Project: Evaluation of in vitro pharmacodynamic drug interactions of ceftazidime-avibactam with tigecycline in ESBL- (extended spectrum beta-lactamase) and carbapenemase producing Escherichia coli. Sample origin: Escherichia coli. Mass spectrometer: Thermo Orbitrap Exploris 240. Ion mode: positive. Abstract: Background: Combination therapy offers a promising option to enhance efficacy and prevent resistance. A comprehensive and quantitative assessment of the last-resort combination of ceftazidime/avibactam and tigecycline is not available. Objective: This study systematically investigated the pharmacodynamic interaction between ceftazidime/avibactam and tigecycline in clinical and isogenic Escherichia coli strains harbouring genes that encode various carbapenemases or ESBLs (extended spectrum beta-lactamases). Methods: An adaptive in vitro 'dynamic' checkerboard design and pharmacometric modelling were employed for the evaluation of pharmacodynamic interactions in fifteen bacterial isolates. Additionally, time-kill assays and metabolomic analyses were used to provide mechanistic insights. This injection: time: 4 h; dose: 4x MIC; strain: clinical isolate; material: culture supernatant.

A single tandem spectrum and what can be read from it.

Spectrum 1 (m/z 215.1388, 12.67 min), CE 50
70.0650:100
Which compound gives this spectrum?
Tentative composition C10H19N2O3+. Confidence 0.83.
